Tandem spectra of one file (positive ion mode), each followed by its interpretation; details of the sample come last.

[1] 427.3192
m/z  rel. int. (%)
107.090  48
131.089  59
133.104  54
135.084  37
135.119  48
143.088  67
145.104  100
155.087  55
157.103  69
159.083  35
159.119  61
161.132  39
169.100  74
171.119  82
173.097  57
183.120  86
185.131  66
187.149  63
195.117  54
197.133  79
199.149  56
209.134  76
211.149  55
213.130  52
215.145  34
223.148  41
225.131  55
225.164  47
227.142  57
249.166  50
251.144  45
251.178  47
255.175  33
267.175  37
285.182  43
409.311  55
Composition C28H43O3+; not identified further. Observed at 8.0 min.

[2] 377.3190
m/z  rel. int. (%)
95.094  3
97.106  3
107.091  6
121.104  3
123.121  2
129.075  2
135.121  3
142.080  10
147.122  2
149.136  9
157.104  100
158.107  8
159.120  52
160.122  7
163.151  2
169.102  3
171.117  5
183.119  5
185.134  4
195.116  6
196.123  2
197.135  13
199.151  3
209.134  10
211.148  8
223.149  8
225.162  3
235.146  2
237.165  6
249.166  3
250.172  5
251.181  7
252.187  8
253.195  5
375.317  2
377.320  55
Tentative composition C28H41+. Another ion of the same compound would help confirm this. Much of the strong signal is not assigned to this ion. Observed at 8.1 min.

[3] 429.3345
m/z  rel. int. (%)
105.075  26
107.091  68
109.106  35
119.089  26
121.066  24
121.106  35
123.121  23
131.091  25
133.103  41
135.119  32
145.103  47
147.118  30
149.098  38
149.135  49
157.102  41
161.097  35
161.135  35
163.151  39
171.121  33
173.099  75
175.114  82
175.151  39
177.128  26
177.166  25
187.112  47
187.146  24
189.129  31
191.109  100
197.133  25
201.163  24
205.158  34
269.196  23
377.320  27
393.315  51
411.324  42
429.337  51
Mass differences fit 2 H2O to 393.315. By mass alone: 157.102 C12H13+, 149.098 C10H13O+, 147.118 C11H15+, 145.103 C11H13+, 121.066 C8H9O+. Formula: undetermined. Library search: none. Observed at 8.1 min.

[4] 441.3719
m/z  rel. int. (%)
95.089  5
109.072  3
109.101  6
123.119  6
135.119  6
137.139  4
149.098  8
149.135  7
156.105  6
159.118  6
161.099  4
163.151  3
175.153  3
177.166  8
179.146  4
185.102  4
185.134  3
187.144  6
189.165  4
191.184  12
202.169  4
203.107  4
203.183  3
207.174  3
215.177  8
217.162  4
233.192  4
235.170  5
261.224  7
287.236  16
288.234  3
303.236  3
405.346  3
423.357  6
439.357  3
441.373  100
C30H49O2+; most likely C30H48O2 as [M+H]+. No structure assigned. Observed at 8.2 min.

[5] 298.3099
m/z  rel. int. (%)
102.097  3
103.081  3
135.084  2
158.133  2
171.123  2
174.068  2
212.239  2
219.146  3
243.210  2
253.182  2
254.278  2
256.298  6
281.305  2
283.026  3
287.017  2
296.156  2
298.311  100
Tentative composition C19H40NO+. Observed at 8.2 min.

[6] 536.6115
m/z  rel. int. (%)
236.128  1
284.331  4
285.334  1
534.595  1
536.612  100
Composition C37H78N+; not identified further. This scan alone may not settle the call. (p = 0.97). Observed at 8.2 min.
Peaks:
536.612: C37H78N+ (precursor)
284.331: C19H42N+
Candidates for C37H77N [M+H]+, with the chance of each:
N-methyl-N-octadecyloctadecan-1-amine, CCCCCCCCCCCCCCCCCCN(C)CCCCCCCCCCCCCCCCCC (39%)
other (61%)

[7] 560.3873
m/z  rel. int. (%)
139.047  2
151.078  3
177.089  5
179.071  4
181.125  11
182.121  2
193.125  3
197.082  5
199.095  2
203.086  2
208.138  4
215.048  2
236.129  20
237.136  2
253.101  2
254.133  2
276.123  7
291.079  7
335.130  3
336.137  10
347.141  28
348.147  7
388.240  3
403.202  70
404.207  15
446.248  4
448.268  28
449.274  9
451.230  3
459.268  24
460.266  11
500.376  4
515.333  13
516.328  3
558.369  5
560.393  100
Tentative composition C31H55NNaO6+. This scan alone may not settle the call. Observed at 8.3 min.

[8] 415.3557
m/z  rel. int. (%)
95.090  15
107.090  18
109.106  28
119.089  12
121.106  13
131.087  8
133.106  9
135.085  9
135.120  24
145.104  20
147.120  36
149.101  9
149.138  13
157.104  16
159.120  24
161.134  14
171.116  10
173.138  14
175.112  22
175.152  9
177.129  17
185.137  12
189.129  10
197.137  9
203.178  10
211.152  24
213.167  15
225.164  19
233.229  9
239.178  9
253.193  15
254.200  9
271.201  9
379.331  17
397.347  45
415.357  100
Composition C28H47O2+; not identified further. This scan alone may not settle the call. Much of the strong signal is not assigned to this ion. Observed at 8.4 min.

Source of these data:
Species: Trachymyrmex septentrionalis
MS platform: impact
Extract: dichloromethane-methanol 2:1
Treatment: Trichoderma sp. JKS1879
Dataset: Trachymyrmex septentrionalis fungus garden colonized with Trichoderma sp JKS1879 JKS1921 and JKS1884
Tags: Fungus garden, Trichoderma
